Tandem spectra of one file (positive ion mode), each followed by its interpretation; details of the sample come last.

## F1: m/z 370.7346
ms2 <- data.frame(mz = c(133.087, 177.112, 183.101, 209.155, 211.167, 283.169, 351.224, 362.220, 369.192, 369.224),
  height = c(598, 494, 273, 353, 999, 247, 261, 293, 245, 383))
No formula scored well. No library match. Retention 3.3 min.

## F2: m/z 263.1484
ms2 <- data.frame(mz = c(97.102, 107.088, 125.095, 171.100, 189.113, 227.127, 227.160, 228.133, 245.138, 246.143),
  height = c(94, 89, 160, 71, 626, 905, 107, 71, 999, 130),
  assignment = c(NA, NA, "C8H13O+", NA, "C9H17O4+", "C12H19O4+", NA, NA, "C12H21O5+", NA))
Likely formula C12H22O6 ([M+H]+, ion C12H23O6+). Likely class: Hydroxy acids and derivatives. This scan alone may not settle the call. Retention 3.1 min.

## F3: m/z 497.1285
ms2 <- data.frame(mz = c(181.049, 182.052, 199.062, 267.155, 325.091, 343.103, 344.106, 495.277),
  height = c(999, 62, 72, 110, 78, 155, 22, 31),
  assignment = c("C9H9O4+", NA, NA, NA, "C15H17O8+", "C15H19O9+", NA, NA))
Tentatively COc1cc(C(=O)OCC2OC(Oc3cc(C(=O)O)ccc3O)C(O)C(O)C2O)cc(OC)c1O or a related isomer (C22H24O13, [M+H]+). This scan alone may not settle the call. Retention 3.1 min.

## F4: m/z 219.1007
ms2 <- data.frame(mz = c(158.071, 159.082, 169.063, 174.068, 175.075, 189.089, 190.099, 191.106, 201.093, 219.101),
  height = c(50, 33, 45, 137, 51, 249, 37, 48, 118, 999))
Ion formula C13H15O3+; adduct and structure open. This scan alone may not settle the call. Retention 2.9 min.

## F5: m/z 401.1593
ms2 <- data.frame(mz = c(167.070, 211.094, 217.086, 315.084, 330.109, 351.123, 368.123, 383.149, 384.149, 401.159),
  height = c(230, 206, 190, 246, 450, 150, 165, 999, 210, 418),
  assignment = c("C9H11O3+", NA, "C13H13O3+", "C17H15O6+", "C18H18O6+•", "C21H19O5+", "C21H20O6+•", "C22H23O6+", NA, "precursor"))
Tentatively syringaresinol, COc1cc(C2OCC3C(c4cc(OC)c(O)c(OC)c4)OCC23)cc(OC)c1O (C22H26O8, [M+H-H2O]+). Retention 3.2 min.
Chance of each structure for C22H26O8 [M+H-H2O]+: syringaresinol, COc1cc(C2OCC3C(c4cc(OC)c(O)c(OC)c4)OCC23)cc(OC)c1O, p=0.56; none of these, p=0.44

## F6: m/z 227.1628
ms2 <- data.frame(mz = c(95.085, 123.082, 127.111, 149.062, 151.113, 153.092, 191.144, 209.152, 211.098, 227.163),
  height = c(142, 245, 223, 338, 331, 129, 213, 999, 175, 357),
  assignment = c("C7H11+", NA, "C8H15O+", NA, NA, NA, "C13H19O+", "C13H21O2+", NA, "precursor"))
Ion formula probably C13H23O3+. Retention 2.9 min.

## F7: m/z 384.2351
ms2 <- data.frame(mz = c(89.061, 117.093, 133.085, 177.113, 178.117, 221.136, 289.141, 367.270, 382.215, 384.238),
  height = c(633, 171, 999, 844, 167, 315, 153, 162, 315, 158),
  assignment = c("C4H9O2+", NA, "C6H13O3+", "C8H17O4+", NA, NA, "C17H21O4+", NA, NA, "precursor"))
Ion formula probably C20H34NO6+. This scan alone may not settle the call. Retention 3.3 min.

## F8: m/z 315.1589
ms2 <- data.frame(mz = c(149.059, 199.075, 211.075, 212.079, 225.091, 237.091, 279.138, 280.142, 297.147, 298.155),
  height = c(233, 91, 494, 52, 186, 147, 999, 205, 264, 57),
  assignment = c("C9H9O2+", "C13H11O2+", "C14H11O2+", NA, "C15H13O2+", "C16H13O2+", "C19H19O2+", NA, "C19H21O3+", NA))
Tentatively Oc1ccc2cc1Oc1ccc(cc1)CCC(O)CC(O)CC2 or a related isomer (C19H22O4, [M+H]+). Retention 2.9 min.
Chance of each structure for C19H22O4 [M+H]+: Oc1ccc2cc1Oc1ccc(cc1)CCC(O)CC(O)CC2, p=0.17; Oc1ccc2cc1Oc1ccc(cc1)CCCCC(O)C(O)C2 (in silico), p=0.04; Oc1ccc2cc1Oc1ccc(cc1)C(O)CCCC(O)CC2, p=0.04; Oc1ccc2cc1Oc1ccc(cc1)C(O)CC(O)CCCC2, p=0.03; none of these, p=0.72

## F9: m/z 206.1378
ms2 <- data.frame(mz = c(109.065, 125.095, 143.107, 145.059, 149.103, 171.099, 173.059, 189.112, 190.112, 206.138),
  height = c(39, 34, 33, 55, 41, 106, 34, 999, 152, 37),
  assignment = c(NA, NA, NA, NA, NA, NA, NA, "C9H17O4+", NA, "precursor"))
Tentatively Azelaic acid, O=C(O)CCCCCCCC(=O)O (C9H16O4, [M+NH4]+). This scan alone may not settle the call. Retention 3.2 min.
Chance of each structure for C9H16O4 [M+NH4]+: Azelaic acid, O=C(O)CCCCCCCC(=O)O, p=0.61; Nonate, CCCCCC(CC(=O)O)C(=O)O, p=0.03; none of these, p=0.36

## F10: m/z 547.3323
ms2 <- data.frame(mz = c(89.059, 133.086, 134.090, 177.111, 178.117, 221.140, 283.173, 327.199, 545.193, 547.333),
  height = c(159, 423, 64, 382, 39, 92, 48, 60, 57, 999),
  assignment = c("C4H9O2+", "C6H13O3+", NA, "C8H17O4+", NA, NA, "C12H27O7+", "C14H31O8+", NA, "precursor"))
Tentatively dodecaethylene glycol, OCCOCCOCCOCCOCCOCCOCCOCCOCCOCCOCCOCCO (C24H50O13, [M+H]+). Likely class: Organooxygen compounds. Retention 2.9 min.
Chance of each structure for C24H50O13 [M+H]+: dodecaethylene glycol, OCCOCCOCCOCCOCCOCCOCCOCCOCCOCCOCCOCCO, p=0.69; none of these, p=0.31

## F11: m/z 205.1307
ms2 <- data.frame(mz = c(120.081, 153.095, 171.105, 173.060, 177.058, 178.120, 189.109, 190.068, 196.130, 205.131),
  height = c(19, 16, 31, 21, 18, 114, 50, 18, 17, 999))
Ion formula probably C10H18N2NaO+. This scan alone may not settle the call. Retention 3.3 min.

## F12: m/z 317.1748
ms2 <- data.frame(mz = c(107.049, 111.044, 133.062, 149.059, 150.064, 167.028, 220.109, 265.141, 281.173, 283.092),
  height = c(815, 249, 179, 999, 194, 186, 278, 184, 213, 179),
  assignment = c("C7H7O+", "C6H7O2+", NA, "C9H9O2+", NA, NA, "C13H16O3+•", NA, NA, NA))
Likely formula C19H24O4 ([M+H]+, ion C19H25O4+). Retention 3.3 min.

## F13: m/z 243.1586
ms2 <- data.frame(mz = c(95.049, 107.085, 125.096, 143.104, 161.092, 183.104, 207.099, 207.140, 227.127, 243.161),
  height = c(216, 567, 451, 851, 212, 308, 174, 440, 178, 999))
Fragments with one fitting formula: 107.085 C8H11+. No formula scored well. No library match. Retention 3.0 min.

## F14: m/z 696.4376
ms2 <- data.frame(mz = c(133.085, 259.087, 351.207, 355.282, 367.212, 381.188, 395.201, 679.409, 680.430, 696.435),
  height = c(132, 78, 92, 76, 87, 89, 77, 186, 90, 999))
Ion formula probably C30H66NO16+. This scan alone may not settle the call. Retention 3.2 min.

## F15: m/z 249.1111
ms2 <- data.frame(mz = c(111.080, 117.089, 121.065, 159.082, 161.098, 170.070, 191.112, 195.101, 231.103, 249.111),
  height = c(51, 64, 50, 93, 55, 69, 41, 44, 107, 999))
Ion formula probably C14H17O4+. Retention 2.9 min.

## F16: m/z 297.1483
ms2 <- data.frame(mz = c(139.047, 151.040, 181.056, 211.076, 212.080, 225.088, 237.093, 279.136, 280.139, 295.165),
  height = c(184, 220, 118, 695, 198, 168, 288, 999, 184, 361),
  assignment = c(NA, "C8H7O3+", NA, "C14H11O2+", NA, NA, NA, "C19H19O2+", NA, NA))
Likely formula C19H20O3 ([M+H]+, ion C19H21O3+). Retention 2.9 min.
Chance of each structure for C19H20O3 [M+H]+: Cryptotanshinone, CC1COC2=C1C(=O)C(=O)c1c2ccc2c1CCCC2(C)C, p=0.07; CC1CC2=C(O1)c1ccc3c(c1C(=O)C2=O)CCCC3(C)C, p=0.03; none of these, p=0.90

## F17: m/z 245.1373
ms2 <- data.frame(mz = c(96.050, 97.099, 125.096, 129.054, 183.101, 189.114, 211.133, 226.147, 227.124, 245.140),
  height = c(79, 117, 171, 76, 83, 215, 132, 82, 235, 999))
Ion formula C12H21O5+; adduct and structure open. This scan alone may not settle the call. Retention 3.0 min.

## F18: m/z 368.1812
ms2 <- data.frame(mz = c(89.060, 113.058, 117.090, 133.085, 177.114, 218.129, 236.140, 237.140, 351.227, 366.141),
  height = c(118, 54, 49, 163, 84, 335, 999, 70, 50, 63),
  assignment = c("C4H9O2+", NA, "C6H13O2+", "C6H13O3+", NA, "C12H16N3O+", "C12H18N3O2+", "C16H17N2+", NA, NA))
Ion formula probably C17H26N3O6+. Retention 3.2 min.
Chance of each structure for C17H25N3O6 [M+H]+: CCCC(=O)CC(C)=Cc1cn(C2OC(CO)C(O)C2O)c(=O)nc1N, p=0.33; none of these, p=0.67

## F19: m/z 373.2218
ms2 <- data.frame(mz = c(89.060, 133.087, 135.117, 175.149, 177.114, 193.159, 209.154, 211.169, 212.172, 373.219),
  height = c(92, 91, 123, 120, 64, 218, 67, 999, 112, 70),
  assignment = c("C4H9O2+", "C6H13O3+", "C10H15+", "C13H19+", NA, "C13H21O+", "C13H21O2+", "C13H23O2+", NA, "precursor"))
Tentatively CC1=C(CCC(C)OC2OC(CO)C(O)C(O)C2O)C(C)(C)CC(=O)C1 or a related isomer (C19H32O7, [M+H]+). Likely class: Fatty Acyls. Retention 3.3 min.
Chance of each structure for C19H32O7 [M+H]+: CC1=C(CCC(C)OC2OC(CO)C(O)C(O)C2O)C(C)(C)CC(=O)C1, p=0.54; none of these, p=0.46

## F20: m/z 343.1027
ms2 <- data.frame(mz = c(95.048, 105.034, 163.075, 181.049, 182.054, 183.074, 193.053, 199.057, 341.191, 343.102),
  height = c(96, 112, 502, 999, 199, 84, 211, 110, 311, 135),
  assignment = c(NA, "C7H5O+", "C10H11O2+", "C9H9O4+", NA, NA, NA, NA, NA, "precursor"))
Ion formula probably C15H19O9+. Retention 2.9 min.

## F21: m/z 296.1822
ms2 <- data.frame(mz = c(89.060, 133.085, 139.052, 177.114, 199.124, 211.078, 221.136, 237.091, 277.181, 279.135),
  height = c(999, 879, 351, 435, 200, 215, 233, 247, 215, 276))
Fragments with one fitting formula: 89.060 C4H9O2+. Possible markers: 89.060 (polyethylene glycol unit). No formula scored well. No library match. Retention 3.1 min.

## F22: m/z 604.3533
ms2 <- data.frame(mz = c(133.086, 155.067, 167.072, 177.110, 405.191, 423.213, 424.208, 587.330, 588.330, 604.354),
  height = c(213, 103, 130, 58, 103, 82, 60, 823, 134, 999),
  assignment = c("C6H13O3+", NA, "C12H9N+•", NA, NA, NA, NA, "C26H51O14+", NA, "precursor"))
Likely formula C26H50O14 ([M+NH4]+, ion C26H54NO14+). This scan alone may not settle the call. Retention 3.0 min.
Chance of each structure for C26H50O14 [M+NH4]+: OCCOCCOCCOCCOCCOC1COC2C(OCCOCCOCCOCCOCCO)COC12 (in silico), p=0.08; O=C(CCCCC(=O)OCCOCCOCCOCCOCCO)OCCOCCOCCOCCOCCO (in silico), p=0.03; none of these, p=0.89

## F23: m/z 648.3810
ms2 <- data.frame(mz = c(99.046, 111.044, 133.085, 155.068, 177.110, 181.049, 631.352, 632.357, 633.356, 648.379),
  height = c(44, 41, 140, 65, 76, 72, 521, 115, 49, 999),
  assignment = c(NA, "C6H7O2+", "C6H13O3+", NA, NA, "C9H9O4+", "C28H55O15+", NA, NA, "precursor"))
Likely formula C28H54O15 ([M+NH4]+, ion C28H58NO15+). Retention 3.0 min.
Chance of each structure for C28H54O15 [M+NH4]+: OCCOCCOCCOCCOCCOCCOC1COC2C(OCCOCCOCCOCCOCCO)COC12 (in silico), p=0.08; O=C(O)CCCCC(=O)OCCOCCOCCOCCOCCOCCOCCOCCOCCOCCOCCO, p=0.05; none of these, p=0.87

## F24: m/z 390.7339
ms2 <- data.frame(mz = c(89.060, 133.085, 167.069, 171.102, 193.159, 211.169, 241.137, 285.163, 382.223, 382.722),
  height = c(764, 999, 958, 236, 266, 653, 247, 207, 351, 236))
Fragments with one fitting formula: 89.060 C4H9O2+. Possible markers: 89.060 (polyethylene glycol unit). No formula scored well. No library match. Retention 3.2 min.

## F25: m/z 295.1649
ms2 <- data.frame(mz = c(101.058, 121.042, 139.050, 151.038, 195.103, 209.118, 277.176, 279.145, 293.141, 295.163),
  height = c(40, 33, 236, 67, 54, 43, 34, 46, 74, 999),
  assignment = c(NA, NA, "C6H7N2O2+", "C8H7O3+", "C14H13N+•", "C12H17O3+", NA, "C15H21NO4+•", NA, "precursor"))
Likely formula C15H22N2O4 ([M+H]+, ion C15H23N2O4+). Retention 3.0 min.

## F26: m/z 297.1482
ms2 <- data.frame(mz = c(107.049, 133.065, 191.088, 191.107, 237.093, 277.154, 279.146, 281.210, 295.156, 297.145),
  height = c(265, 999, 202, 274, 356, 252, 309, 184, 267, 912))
No formula scored well. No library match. Retention 3.4 min.

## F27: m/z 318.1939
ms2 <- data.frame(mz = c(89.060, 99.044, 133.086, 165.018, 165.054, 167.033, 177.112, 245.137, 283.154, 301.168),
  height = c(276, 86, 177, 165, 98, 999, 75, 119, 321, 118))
Precursor loses NH3 to 301.168. Fragments with one fitting formula: 89.060 C4H9O2+. Possible markers: 89.060 (polyethylene glycol unit). No formula scored well. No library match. Retention 3.2 min.

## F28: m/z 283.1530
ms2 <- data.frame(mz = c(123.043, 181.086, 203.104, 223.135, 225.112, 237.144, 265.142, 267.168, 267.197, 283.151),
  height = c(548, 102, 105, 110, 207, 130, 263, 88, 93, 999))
Likely formula C15H22O5 ([M+H]+, ion C15H23O5+). Retention 2.9 min.

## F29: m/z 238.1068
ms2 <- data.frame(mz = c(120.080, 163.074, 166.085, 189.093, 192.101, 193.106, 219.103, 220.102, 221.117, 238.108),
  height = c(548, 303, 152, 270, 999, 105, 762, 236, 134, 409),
  assignment = c("C8H10N+", "C10H11O2+", "C9H12NO2+", NA, "C11H14NO2+", NA, NA, NA, NA, "precursor"))
Tentatively N-lactoyl-phenylalanine, CC(O)C(=O)NC(Cc1ccccc1)C(=O)O or a related isomer (C12H15NO4, [M+H]+). This scan alone may not settle the call. Retention 2.9 min.
Chance of each structure for C12H15NO4 [M+H]+: N-lactoyl-phenylalanine, CC(O)C(=O)NC(Cc1ccccc1)C(=O)O, p=0.19; 2-[(2-methoxyacetyl)amino]-3-phenylpropanoic acid, COCC(=O)NC(Cc1ccccc1)C(=O)O, p=0.03; none of these, p=0.78

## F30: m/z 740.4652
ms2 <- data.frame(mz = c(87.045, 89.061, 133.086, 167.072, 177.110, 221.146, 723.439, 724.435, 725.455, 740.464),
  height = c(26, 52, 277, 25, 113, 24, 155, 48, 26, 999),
  assignment = c("C4H7O2+", "C4H9O2+", "C6H13O3+", NA, NA, NA, "C32H67O17+", "C31H66NO17+", NA, "precursor"))
Likely HO-PEG16-OH, OCCOCCOCCOCCOCCOCCOCCOCCOCCOCCOCCOCCOCCOCCOCCOCCO (C32H66O17, [M+NH4]+). Likely class: Organooxygen compounds. Retention 3.3 min.
Chance of each structure for C32H66O17 [M+NH4]+: HO-PEG16-OH, OCCOCCOCCOCCOCCOCCOCCOCCOCCOCCOCCOCCOCCOCCOCCOCCO, p=0.83; none of these, p=0.17

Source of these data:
Source given for the study: Homo sapiens
MS platform: maXis
Study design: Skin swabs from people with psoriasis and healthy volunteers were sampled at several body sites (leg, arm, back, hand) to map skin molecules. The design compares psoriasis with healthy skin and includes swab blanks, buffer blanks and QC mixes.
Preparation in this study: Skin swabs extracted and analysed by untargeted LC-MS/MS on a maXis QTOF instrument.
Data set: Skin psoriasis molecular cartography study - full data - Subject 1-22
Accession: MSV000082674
